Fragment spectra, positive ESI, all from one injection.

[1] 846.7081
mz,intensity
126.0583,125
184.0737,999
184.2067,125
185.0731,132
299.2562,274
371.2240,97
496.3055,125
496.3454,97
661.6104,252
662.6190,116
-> Tentatively the lipid PC O-40:2 (C48H94NO7P, [M+NH4]+). The selected precursor is its M+1 isotope peak. Estimated probability 0.65. Retention 543 s.

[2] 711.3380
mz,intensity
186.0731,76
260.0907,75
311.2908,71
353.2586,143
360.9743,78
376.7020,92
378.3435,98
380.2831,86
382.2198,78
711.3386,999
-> Unassigned. Retention 506 s.

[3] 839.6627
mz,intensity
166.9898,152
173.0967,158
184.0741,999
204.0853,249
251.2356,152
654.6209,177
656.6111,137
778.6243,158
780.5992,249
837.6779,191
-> Tentatively the lipid PC O-40:5 (C48H88NO7P, [M+NH4]+). Estimated probability 0.57. Retention 524 s.
Fragment ions: m/z 166.9898 C7H4O3P+ | m/z 173.0967 C12H13O+ | m/z 184.0741 C5H15NO4P+ | m/z 251.2356 C17H31O+ | m/z 654.6209 C44H80NO2+

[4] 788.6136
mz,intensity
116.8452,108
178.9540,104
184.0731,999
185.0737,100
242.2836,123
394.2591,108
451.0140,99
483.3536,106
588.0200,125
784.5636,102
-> Tentative composition C44H87NO8P+. Class: Glycerophospholipids. Estimated probability 0.74. Retention 436 s.
Fragment ions: m/z 184.0731 C5H15NO4P+ | m/z 242.2836 C16H36N+ | m/z 394.2591 C22H36NO5+

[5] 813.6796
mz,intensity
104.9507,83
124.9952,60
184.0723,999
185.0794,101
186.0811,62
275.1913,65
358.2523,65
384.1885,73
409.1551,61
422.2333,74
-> Tentative composition C47H94N2O6P+. Estimated probability 0.57. Retention 427 s.
Fragment ions: m/z 184.0723 C5H15NO4P+

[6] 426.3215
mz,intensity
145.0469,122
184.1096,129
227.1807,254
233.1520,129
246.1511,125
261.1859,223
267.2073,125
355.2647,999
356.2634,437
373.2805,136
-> Likely cholic acid, CC(CCC(=O)O)C1CCC2C3C(O)CC4CC(O)CCC4(C)C3CC(O)C12C or a close isomer (C24H40O5, [M+NH4]+). Retention 329 s.

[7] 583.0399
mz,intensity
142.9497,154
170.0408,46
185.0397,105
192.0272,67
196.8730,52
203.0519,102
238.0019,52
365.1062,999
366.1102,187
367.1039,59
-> Candidate ion formulas, none certain: C21H29BrKN4O4S2+ (97% of fragment height). Retention 20 s.

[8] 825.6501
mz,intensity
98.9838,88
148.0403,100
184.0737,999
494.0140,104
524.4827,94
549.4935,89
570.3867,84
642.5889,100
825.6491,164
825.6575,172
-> Tentative composition C47H90N2O7P+. Retention 561 s.
Fragment ions: m/z 98.9838 H4O4P+ | m/z 148.0403 C8H6NO2+ | m/z 184.0737 C5H15NO4P+ | m/z 524.4827 C36H62NO+ | m/z 825.6491 precursor | m/z 825.6575 precursor

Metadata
Source given for the study: Homo sapiens
MS platform: maXis
Preparation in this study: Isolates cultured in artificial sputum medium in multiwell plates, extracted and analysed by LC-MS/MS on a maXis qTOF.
Study design: Cystic fibrosis bacterial and fungal isolates were grown in artificial sputum medium in plate format and profiled by LC-MS/MS. The design is a collection of isolates with blanks and mixed-culture controls, not a designed comparison.
This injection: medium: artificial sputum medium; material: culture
Project: CF Strains ASM Media
Accession: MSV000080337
